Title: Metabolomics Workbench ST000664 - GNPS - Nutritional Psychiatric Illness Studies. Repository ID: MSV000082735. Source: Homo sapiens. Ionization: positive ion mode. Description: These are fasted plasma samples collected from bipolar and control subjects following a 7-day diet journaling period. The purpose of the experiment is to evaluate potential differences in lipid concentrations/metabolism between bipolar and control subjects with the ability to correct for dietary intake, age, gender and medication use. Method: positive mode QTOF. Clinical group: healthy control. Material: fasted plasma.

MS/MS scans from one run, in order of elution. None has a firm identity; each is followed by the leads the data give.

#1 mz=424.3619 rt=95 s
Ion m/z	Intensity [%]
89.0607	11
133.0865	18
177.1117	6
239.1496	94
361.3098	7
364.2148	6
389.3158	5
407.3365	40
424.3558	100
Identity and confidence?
Losses from the precursor: NH3 to 407.3365. Fragments with one fitting formula: 133.0865 C6H13O3+, 89.0607 C4H9O2+. Often a marker: 133.0865 (polyethylene glycol unit); isomers are possible.

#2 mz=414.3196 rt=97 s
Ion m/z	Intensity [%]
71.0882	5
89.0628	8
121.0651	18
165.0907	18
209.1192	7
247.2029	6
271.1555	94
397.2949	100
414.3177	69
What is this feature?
Losses from the precursor: NH3 to 397.2949. Tentative formulas, best first: C23H44NO5+, score 0.90. Under C23H44NO5+: fragments: 397.2949 C23H41O5+, 271.1555 C14H23O5+, 165.0907 C10H13O2+, 121.0651 C8H9O+.

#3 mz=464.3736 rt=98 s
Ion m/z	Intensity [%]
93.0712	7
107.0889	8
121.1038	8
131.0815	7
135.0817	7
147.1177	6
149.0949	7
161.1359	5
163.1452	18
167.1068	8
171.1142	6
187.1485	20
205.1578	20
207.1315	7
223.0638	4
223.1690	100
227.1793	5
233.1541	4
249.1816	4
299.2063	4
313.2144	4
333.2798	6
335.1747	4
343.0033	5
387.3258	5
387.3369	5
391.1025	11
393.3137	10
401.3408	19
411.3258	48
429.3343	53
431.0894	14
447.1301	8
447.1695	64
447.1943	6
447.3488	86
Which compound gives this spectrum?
Losses from the precursor: NH3 to 447.3488. Fragments with one fitting formula: 147.1177 C11H15+.

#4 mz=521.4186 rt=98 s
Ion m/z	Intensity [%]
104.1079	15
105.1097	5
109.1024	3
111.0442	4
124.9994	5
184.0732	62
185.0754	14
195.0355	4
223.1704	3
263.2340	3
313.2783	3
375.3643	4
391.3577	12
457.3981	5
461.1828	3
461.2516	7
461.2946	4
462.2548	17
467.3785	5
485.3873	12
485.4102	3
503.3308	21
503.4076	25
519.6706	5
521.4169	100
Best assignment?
Losses from the precursor: H2O to 503.4076. Fragments with one fitting formula: 109.1024 C8H13+, 104.1079 C5H14NO+. Often a marker: 104.1079 (choline); isomers are possible.

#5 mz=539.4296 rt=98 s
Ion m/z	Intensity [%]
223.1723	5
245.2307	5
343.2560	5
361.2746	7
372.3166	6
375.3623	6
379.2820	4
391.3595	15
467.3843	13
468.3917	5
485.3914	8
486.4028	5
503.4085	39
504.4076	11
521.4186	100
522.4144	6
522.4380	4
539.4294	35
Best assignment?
Losses from the precursor: H2O to 521.4186, 2 H2O to 503.4085.

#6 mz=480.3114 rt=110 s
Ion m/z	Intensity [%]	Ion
223.0693	5
281.0546	10
297.0895	8
308.2895	7
339.2890	100	C21H39O3+ (C2H8NO4P lost)
462.2918	16
463.3661	5
480.3091	77	precursor
Annotation?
The ion is C23H47NO7P+. Class: Glycerophospholipids. This scan alone may not settle the call. (p = 0.98)

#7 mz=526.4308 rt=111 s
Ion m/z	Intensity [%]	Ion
89.0612	4
133.0858	9
177.1127	3
221.1368	2
315.2894	2
327.2010	21	C14H31O8+ (C13H29N lost)
509.4016	38	C27H57O8+ (NH3 lost)
526.4304	100	precursor
Best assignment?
Likely formula C27H56O8 ([M+NH4]+, ion C27H60NO8+). Class: Organooxygen compounds. (p = 0.89)

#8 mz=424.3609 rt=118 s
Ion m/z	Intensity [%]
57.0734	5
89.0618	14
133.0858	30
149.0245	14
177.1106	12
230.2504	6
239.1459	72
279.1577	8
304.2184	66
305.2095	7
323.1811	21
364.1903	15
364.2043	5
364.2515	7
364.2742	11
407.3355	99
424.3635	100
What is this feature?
Ion formula probably C22H50NO6+. This scan alone may not settle the call.

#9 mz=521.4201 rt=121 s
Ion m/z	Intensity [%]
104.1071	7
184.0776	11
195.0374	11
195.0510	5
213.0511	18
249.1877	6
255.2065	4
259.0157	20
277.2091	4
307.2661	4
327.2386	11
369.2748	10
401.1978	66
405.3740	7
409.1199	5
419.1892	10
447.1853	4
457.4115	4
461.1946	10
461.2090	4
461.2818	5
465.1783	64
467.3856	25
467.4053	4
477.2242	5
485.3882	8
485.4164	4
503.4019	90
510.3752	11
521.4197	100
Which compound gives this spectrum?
Ion formula probably C32H57O5+. This scan alone may not settle the call.

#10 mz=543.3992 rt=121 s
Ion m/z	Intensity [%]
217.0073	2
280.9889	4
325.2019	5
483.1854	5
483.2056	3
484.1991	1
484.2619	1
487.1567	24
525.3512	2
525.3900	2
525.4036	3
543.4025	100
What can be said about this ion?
Ion formula probably C32H56NaO5+. This ion alone may not settle the call.

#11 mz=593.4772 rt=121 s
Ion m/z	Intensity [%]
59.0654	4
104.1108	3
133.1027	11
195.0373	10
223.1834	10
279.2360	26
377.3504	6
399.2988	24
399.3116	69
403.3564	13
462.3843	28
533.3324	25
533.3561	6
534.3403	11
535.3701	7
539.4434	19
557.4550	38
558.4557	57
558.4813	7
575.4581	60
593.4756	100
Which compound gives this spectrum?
Ion formula probably C36H65O6+.

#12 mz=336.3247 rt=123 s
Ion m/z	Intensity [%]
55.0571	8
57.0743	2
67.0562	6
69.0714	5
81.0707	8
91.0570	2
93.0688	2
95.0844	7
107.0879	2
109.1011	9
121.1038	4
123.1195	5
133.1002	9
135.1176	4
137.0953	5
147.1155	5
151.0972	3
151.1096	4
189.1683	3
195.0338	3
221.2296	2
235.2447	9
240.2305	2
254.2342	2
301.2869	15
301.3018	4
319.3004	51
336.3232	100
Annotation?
Losses from the precursor: NH3 to 319.3004, H2O + NH3 to 301.2869. Tentative formulas, best first: C22H42NO+, score 0.89. Top candidate: [M+H]+ of C22H41NO. Under C22H42NO+: assigned ions: 319.3004 C22H39O+, 301.2869 C22H37+, 240.2305 C15H30NO+, 137.0953 C9H13O+, 135.1176 C10H15+, 133.1002 C10H13+, 109.1011 C8H13+, 95.0844 C7H11+, 93.0688 C7H9+, 81.0707 C6H9+.

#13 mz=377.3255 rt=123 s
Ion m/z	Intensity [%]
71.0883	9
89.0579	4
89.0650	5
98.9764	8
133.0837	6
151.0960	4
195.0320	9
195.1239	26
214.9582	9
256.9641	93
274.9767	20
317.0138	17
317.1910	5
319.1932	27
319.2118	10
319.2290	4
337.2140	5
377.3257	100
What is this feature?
The ion is C21H45O5+. This ion alone may not settle the call. Much of the strong signal is not assigned to this ion.

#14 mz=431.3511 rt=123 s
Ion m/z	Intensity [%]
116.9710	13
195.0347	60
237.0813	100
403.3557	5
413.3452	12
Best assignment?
Ion formula probably C28H47O3+. This ion alone may not settle the call.

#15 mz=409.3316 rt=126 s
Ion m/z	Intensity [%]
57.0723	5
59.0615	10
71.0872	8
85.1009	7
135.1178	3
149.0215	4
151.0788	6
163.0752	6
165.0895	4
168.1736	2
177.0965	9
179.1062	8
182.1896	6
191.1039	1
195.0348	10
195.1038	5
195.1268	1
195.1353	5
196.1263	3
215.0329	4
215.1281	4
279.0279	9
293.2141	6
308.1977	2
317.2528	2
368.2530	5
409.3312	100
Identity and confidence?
Ion formula probably C25H45O4+. This scan alone may not settle the call.

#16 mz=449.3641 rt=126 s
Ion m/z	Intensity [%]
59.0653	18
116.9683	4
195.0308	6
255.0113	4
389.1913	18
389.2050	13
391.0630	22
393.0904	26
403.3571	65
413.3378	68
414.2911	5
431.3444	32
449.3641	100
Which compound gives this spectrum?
Ion formula probably C28H49O4+. This scan alone may not settle the call.
